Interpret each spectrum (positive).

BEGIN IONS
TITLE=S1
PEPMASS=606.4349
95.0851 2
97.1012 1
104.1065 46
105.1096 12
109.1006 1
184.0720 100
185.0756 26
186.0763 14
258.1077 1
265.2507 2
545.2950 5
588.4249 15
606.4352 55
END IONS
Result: Precursor loses H2O to 588.4249. Small ions: 104.1065 C5H14NO+. Commonly read as 104.1065 (choline), though other structures fit. No formula scored well. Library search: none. RT 1861 s.

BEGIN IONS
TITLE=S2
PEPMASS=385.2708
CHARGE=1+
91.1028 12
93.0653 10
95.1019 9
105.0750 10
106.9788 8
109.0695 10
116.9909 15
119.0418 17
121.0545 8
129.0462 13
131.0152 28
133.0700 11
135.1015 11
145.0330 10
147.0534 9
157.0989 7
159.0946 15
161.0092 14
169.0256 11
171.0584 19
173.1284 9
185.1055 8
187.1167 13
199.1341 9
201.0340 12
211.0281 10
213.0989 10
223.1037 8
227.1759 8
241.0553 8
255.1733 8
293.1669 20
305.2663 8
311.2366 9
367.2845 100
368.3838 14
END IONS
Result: The ion is C25H37O3+. A better scan would help confirm this. Much of the strong signal is not assigned to this ion. RT 1869 s.

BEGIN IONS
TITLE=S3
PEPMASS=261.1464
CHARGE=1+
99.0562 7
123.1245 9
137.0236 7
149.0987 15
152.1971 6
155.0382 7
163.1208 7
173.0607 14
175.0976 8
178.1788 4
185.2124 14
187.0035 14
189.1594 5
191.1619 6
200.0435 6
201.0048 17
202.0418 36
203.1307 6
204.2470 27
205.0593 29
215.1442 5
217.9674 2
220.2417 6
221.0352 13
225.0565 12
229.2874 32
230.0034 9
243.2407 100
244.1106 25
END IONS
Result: Best ion formula, uncertain: C16H21O3+. Another ion of the same compound would help confirm this. Much of the strong signal is not assigned to this ion. RT 1889 s.

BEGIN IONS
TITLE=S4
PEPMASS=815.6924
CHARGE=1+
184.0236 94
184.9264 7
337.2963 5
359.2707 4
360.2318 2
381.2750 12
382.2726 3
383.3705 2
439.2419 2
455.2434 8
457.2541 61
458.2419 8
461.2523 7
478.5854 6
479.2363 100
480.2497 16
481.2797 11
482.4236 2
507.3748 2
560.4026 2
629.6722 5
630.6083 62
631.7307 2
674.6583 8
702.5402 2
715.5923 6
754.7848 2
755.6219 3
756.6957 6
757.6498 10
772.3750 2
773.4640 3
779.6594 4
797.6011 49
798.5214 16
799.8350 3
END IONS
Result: Best ion formula, uncertain: C47H96N2O6P+. Much of the strong signal is not assigned to this ion. RT 1894 s.

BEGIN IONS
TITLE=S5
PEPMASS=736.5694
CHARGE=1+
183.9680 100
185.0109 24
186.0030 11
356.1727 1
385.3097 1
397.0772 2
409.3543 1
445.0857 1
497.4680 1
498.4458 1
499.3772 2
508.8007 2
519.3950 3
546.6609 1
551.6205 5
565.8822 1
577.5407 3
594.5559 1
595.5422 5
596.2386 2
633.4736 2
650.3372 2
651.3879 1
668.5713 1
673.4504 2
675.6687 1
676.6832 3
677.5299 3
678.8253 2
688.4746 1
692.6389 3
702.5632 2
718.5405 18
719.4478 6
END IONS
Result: Candidate ion formulas, none certain: C40H84NO6P2+ (66% of fragment height). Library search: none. RT 1916 s.

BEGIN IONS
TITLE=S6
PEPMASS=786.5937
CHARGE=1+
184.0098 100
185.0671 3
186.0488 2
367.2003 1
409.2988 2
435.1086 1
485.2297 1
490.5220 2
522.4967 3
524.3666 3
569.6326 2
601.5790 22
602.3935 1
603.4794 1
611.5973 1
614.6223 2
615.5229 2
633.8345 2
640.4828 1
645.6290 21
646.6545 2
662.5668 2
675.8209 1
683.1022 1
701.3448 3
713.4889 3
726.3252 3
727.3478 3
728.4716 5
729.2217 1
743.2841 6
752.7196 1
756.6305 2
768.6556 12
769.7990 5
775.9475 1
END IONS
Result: Best ion formula, uncertain: C44H85NO8P+. RT 1917 s.

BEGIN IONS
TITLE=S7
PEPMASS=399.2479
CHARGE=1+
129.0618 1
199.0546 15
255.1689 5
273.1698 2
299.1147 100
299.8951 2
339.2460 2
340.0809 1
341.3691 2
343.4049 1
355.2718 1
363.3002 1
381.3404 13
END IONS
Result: The ion is C18H40O7P+. A better scan would help confirm this. Much of the strong signal is not assigned to this ion. RT 1933 s.

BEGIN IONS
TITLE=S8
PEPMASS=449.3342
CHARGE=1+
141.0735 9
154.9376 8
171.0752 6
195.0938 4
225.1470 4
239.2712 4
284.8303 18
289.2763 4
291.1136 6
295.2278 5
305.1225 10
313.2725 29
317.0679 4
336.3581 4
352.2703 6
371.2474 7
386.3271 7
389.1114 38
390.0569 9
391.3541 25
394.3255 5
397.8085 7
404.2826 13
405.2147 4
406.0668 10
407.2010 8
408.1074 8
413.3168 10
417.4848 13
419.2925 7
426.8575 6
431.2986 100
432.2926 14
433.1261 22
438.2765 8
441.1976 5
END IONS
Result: Best ion formula, uncertain: C26H45N2O4+. Much of the strong signal is not assigned to this ion. RT 1940 s.

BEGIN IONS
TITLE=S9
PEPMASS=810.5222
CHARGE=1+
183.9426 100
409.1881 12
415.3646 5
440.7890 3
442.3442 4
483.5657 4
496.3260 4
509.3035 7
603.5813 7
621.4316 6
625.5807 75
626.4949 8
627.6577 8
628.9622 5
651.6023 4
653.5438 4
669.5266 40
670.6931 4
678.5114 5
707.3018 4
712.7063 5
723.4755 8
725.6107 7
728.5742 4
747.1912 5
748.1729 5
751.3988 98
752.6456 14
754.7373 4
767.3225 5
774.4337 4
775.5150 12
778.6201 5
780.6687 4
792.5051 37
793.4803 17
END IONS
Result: Best ion formula, uncertain: C44H77NO10P+. Another ion of the same compound would help confirm this. Much of the strong signal is not assigned to this ion. RT 1942 s.

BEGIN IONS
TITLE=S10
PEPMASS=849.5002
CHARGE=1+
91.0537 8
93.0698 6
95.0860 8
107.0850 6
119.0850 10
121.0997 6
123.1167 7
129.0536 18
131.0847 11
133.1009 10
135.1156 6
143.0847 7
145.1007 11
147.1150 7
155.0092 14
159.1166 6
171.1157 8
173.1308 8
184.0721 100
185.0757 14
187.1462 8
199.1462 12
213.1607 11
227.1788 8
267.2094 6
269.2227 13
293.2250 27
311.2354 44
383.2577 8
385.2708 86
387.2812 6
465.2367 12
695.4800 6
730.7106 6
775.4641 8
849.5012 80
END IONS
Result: Small ions: 173.1308 C13H17+, 171.1157 C13H15+, 159.1166 C12H15+, 145.1007 C11H13+, 143.0847 C11H11+, 135.1156 C10H15+, 133.1009 C10H13+, 131.0847 C10H11+, 123.1167 C9H15+, 119.0850 C9H11+, 107.0850 C8H11+, 93.0698 C7H9+, 91.0537 C7H7+. No formula scored well. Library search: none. RT 1953 s.

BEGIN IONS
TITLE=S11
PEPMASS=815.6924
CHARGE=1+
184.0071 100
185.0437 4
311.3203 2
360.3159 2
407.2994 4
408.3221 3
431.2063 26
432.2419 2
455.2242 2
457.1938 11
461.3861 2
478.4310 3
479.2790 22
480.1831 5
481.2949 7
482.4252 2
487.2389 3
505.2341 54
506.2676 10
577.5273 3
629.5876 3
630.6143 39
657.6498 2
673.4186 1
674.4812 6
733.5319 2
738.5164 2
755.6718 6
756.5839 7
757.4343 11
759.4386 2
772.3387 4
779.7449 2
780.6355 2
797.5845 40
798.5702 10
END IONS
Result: Best ion formula, uncertain: C47H96N2O6P+. RT 1969 s.

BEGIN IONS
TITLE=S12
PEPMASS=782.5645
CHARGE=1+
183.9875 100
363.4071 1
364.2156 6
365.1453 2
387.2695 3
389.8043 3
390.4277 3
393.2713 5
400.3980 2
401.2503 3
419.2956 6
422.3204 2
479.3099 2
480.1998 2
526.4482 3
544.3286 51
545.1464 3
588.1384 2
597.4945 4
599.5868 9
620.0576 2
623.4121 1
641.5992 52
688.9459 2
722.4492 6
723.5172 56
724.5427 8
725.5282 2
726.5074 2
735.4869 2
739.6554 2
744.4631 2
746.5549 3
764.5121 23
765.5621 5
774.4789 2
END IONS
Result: Best ion formula, uncertain: C44H81NO8P+. A better scan would help confirm this. RT 1982 s.

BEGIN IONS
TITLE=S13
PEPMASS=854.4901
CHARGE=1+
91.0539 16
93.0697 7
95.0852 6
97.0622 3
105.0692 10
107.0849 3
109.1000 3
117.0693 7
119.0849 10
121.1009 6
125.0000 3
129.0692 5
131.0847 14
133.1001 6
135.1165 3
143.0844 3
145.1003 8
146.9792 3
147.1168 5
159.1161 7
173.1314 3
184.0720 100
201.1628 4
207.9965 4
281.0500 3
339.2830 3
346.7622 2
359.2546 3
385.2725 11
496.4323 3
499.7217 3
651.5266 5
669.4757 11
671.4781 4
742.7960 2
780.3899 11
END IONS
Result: Probably PS 42:11, C48H72NO10P, as [M+H]+. RT 1987 s.
Peak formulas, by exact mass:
91.0539 = C7H7+
93.0697 = C7H9+
95.0852 = C7H11+
105.0692 = C8H9+
117.0693 = C9H9+
119.0849 = C9H11+
121.1009 = C9H13+
129.0692 = C10H9+
131.0847 = C10H11+
133.1001 = C10H13+
145.1003 = C11H13+
147.1168 = C11H15+
159.1161 = C12H15+
184.0720 = C5H15NO4P+
385.2725 = C25H37O3+

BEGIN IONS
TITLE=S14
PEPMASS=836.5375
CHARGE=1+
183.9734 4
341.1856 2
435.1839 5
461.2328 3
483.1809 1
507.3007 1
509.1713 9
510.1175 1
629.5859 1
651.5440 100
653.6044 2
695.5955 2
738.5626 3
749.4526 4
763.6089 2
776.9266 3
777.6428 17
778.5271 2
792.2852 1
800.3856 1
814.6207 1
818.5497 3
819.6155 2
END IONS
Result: The ion is C46H79NO10P+. A better scan would help confirm this. RT 1990 s.
Peak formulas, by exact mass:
651.5440 = C40H76O4P+ (loss of C6H3NO6)

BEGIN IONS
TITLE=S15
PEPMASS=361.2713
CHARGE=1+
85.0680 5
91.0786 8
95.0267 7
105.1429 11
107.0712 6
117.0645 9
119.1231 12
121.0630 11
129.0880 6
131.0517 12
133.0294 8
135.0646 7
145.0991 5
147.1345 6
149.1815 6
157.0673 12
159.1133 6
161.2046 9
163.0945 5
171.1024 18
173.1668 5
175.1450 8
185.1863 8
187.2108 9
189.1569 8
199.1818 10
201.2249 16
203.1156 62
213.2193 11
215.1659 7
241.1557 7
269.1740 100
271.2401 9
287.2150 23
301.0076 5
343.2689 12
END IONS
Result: The ion is C23H37O3+. A better scan would help confirm this. Much of the strong signal is not assigned to this ion. RT 2026 s.

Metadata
Source: Mus musculus
Study design: Lipidomics of mouse lungs during normal postnatal development, comparing post-natal day 7, day 14 and adult animals. Lipid fractions from a modified Folch extraction were analysed by LC-MS/MS.
Material: lung
Strain: C57BL/6J
Method: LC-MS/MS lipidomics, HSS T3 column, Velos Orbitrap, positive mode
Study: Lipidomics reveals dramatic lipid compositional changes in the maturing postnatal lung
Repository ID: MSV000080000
